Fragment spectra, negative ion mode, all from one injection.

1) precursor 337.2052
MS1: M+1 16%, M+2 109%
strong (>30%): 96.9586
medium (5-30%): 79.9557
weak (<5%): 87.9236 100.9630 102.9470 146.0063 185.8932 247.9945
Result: Ion formula C16H33O5S-; adduct and structure open. This scan alone may not settle the call. Much of the strong signal is not assigned to this ion. Eluted at 7.5 min. Energy setting: 60.

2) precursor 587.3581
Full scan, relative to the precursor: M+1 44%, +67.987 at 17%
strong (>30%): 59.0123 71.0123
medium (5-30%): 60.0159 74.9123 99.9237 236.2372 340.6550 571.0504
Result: Best ion formula, uncertain: C34H51O8-. Much of the strong signal is not assigned to this ion. Eluted at 8.2 min. Energy setting: 60.

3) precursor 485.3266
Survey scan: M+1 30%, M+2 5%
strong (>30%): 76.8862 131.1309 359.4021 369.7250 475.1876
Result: Best ion formula, uncertain: C30H45O5-. Much of the strong signal is not assigned to this ion. Eluted at 8.5 min. Energy setting: 60.

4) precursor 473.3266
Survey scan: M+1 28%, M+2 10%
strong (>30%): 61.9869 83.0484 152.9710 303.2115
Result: Best ion formula, uncertain: C29H45O5-. This scan alone may not settle the call. Much of the strong signal is not assigned to this ion. Eluted at 8.6 min. Energy setting: 60.

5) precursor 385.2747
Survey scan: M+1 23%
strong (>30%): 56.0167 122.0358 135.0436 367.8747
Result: Best ion formula, uncertain: C25H37O3-. Much of the strong signal is not assigned to this ion. Eluted at 8.8 min. Energy setting: 60.

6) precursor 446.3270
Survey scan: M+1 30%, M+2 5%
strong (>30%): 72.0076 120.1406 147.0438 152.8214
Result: Best ion formula, uncertain: C27H44NO4-. Much of the strong signal is not assigned to this ion. Eluted at 9.3 min. Energy setting: 60.

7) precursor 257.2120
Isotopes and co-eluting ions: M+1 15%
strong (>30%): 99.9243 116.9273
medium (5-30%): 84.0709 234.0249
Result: Best ion formula, uncertain: C15H29O3-. Much of the strong signal is not assigned to this ion. Eluted at 9.6 min. Energy setting: 60.

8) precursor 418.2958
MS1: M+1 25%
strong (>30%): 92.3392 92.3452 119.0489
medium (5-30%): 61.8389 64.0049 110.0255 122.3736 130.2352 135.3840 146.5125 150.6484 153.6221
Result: Best ion formula, uncertain: C25H40NO4-. Much of the strong signal is not assigned to this ion. Eluted at 9.8 min. Energy setting: 60.

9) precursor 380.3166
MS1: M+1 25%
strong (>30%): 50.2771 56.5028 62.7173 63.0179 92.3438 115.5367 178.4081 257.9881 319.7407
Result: Best ion formula, uncertain: C23H42NO3-. Much of the strong signal is not assigned to this ion. Eluted at 11.4 min. Energy setting: 60.

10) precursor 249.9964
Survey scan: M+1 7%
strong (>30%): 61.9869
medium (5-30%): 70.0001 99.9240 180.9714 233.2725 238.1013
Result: Reads as inorganic or metal-containing ion. Confidence 0.65. Eluted at 13.0 min. Energy setting: 60.

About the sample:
Source: Rattus norvegicus
MS platform: Thermo Q Exactive Orbitrap
Dose: 0.315 g/kg body weight
Treatment: Rhododendron molle extract
Material: feces
Health: CCl4-induced liver fibrosis
Time: 2 weeks
This injection: sample source: RM
Dataset: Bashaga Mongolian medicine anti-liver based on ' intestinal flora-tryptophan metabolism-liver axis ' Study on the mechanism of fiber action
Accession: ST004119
